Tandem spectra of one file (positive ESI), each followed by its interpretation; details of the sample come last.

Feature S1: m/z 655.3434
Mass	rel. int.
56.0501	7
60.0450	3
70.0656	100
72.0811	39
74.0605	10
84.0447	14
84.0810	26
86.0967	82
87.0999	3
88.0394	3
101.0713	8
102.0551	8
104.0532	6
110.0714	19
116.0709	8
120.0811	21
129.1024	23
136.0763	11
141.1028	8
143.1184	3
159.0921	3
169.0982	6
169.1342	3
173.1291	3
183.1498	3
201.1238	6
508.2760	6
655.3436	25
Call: C31H48N6NaO8+; most likely C31H48N6O8 as [M+Na]+. No structure assigned. Another ion of the same compound would help confirm this. Retention time: 3.4 min.
Peaks: 56.0501 = C3H6N+ | 70.0656 = C4H8N+ | 72.0811 = C4H10N+ | 74.0605 = C3H8NO+ | 84.0447 = C4H6NO+ | 84.0810 = C5H10N+ | 86.0967 = C5H12N+ | 101.0713 = C4H9N2O+ | 102.0551 = C4H8NO2+ | 110.0714 = C5H8N3+ | 116.0709 = C5H10NO2+ | 120.0811 = C8H10N+ | 136.0763 = C8H10NO+ | 141.1028 = C7H13N2O+ | 201.1238 = C9H17N2O3+ | 655.3436 = precursor

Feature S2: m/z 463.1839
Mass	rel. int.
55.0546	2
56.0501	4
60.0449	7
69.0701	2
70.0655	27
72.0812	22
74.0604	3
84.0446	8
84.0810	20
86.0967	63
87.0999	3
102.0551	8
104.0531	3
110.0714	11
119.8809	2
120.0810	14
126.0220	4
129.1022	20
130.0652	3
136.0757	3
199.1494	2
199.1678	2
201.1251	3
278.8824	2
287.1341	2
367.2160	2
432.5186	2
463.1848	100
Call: [M+Na]+ of C24H28N2O6; best candidate, uncertain: Diferuloyl putrescine, COc1cc(C=CC(=O)NCCCCNC(=O)C=Cc2ccc(O)c(OC)c2)ccc1O. Likely class: Cinnamic acids and derivatives. Retention time: 3.5 min.
Peaks: 56.0501 = C3H6N+ | 60.0449 = C2H6NO+ | 70.0655 = C4H8N+ | 72.0812 = C4H10N+ | 74.0604 = C3H8NO+ | 84.0446 = C4H6NO+ | 84.0810 = C5H10N+ | 86.0967 = C5H12N+ | 102.0551 = C4H8NO2+ | 120.0810 = C8H10N+ | 130.0652 = C9H8N+ | 136.0757 = C8H10NO+ | 201.1251 = C12H18NaO+ | 463.1848 = precursor
Chance of each structure for C24H28N2O6 [M+Na]+: 0.66 Diferuloyl putrescine, COc1cc(C=CC(=O)NCCCCNC(=O)C=Cc2ccc(O)c(OC)c2)ccc1O | 0.05 COc1ccc(C=CC(=O)NCCCCNC(=O)C=Cc2ccc(OC)c(O)c2)cc1O | 0.29 other

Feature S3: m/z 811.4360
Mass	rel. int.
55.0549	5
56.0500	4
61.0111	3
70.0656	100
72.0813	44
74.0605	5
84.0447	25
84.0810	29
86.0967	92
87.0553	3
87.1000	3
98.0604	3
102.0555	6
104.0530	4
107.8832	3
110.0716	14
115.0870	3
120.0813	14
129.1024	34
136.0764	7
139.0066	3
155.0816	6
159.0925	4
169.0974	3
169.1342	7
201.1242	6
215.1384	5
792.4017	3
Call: Tentative composition C38H60N8NaO10+. Another ion of the same compound would help confirm this. Retention time: 3.5 min.
Peaks: 55.0549 = C4H7+ | 70.0656 = C4H8N+ | 72.0813 = C4H10N+ | 74.0605 = C3H8NO+ | 84.0447 = C4H6NO+ | 84.0810 = C5H10N+ | 86.0967 = C5H12N+ | 102.0555 = C4H8NO2+ | 110.0716 = C5H8N3+ | 120.0813 = C8H10N+ | 136.0764 = C8H10NO+ | 155.0816 = C7H11N2O2+ | 169.1342 = C9H17N2O+ | 201.1242 = C9H17N2O3+

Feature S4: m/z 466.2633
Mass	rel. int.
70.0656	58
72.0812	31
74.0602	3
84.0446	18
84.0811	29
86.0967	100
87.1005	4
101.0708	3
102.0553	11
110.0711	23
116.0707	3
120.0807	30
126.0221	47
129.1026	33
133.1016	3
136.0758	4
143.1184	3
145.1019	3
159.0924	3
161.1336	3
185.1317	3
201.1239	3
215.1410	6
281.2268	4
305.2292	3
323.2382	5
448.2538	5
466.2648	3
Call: Tentative composition C25H40NO5S+. This scan alone may not settle the call. Retention time: 3.4 min.
Peaks: 70.0656 = C4H8N+ | 72.0812 = C4H10N+ | 84.0446 = C4H6NO+ | 84.0811 = C5H10N+ | 86.0967 = C5H12N+ | 102.0553 = C4H8NO2+ | 120.0807 = C8H10N+ | 126.0221 = C2H8NO3S+ | 136.0758 = C8H10NO+ | 281.2268 = C21H29+ | 323.2382 = C23H31O+ | 448.2538 = C25H38NO4S+ (H2O lost) | 466.2648 = precursor

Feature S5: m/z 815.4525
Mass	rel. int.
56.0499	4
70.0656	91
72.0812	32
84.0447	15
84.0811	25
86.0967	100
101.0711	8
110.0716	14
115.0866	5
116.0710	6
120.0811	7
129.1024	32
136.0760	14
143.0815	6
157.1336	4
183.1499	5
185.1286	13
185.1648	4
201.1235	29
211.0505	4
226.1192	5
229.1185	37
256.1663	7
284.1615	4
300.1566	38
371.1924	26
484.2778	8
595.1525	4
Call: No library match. Formula: undetermined. Low-mass fragments fit 143.0815 C6H11N2O2+, 136.0760 C8H10NO+, 120.0811 C8H10N+, 116.0710 C5H10NO2+, 110.0716 C5H8N3+, 101.0711 C4H9N2O+, 86.0967 C5H12N+, 84.0811 C5H10N+, 84.0447 C4H6NO+, 72.0812 C4H10N+, 70.0656 C4H8N+. Possible markers: 86.0967 (leucine or isoleucine immonium), 84.0811 (lysine or pipecolate immonium), 84.0447 (glutamate or glutamine fragment). Retention time: 3.3 min.

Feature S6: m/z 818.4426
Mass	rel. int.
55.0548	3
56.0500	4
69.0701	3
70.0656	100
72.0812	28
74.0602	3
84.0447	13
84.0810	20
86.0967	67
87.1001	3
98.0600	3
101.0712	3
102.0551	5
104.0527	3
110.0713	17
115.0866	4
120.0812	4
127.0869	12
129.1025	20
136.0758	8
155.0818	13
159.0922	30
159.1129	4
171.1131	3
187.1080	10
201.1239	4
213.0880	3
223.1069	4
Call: Tentative composition C38H60N9O11+. This scan alone may not settle the call. Retention time: 3.5 min.
Peaks: 70.0656 = C4H8N+ | 72.0812 = C4H10N+ | 84.0447 = C4H6NO+ | 84.0810 = C5H10N+ | 86.0967 = C5H12N+ | 102.0551 = C4H8NO2+ | 110.0713 = C5H8N3+ | 115.0866 = C5H11N2O+ | 120.0812 = C8H10N+ | 127.0869 = C6H11N2O+ | 136.0758 = C8H10NO+ | 155.0818 = C7H11N2O2+ | 159.0922 = C10H11N2+ | 187.1080 = C8H15N2O3+ | 201.1239 = C9H17N2O3+

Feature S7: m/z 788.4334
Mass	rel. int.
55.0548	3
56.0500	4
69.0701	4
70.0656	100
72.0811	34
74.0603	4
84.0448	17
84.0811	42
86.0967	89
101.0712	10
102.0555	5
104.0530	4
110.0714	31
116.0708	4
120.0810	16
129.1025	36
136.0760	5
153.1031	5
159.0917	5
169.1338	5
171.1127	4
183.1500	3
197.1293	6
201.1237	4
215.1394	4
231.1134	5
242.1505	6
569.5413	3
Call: C37H58N9O10+; most likely C37H57N9O10 as [M+H]+. No structure assigned. This scan alone may not settle the call. Retention time: 3.4 min.
Peaks: 56.0500 = C3H6N+ | 69.0701 = C5H9+ | 70.0656 = C4H8N+ | 72.0811 = C4H10N+ | 84.0448 = C4H6NO+ | 84.0811 = C5H10N+ | 86.0967 = C5H12N+ | 101.0712 = C4H9N2O+ | 102.0555 = C4H8NO2+ | 110.0714 = C5H8N3+ | 116.0708 = C5H10NO2+ | 120.0810 = C8H10N+ | 136.0760 = C8H10NO+ | 153.1031 = C8H13N2O+ | 159.0917 = C10H11N2+ | 169.1338 = C9H17N2O+ | 197.1293 = C10H17N2O2+ | 231.1134 = C13H15N2O2+ | 242.1505 = C11H20N3O3+

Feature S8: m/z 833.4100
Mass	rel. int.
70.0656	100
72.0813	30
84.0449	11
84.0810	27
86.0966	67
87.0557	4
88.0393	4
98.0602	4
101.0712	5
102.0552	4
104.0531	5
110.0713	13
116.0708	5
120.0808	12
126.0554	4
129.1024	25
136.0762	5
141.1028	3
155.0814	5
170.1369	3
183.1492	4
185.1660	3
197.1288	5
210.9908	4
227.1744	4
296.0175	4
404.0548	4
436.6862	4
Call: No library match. Formula: undetermined. Low-mass fragments fit 120.0808 C8H10N+, 116.0708 C5H10NO2+, 110.0713 C5H8N3+, 101.0712 C4H9N2O+, 86.0966 C5H12N+, 84.0810 C5H10N+, 84.0449 C4H6NO+, 72.0813 C4H10N+, 70.0656 C4H8N+. Possible markers: 86.0966 (leucine or isoleucine immonium), 84.0810 (lysine or pipecolate immonium), 70.0656 (proline immonium). Retention time: 3.5 min.

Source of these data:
Organism or sample type: Mus musculus
Mass spectrometer: Q Exactive
Study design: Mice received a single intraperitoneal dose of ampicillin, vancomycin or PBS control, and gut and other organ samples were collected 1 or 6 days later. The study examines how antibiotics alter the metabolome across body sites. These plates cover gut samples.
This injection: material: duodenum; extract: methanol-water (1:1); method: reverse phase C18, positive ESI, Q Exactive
Dataset: ABX 3D Mouse Plates 1-16
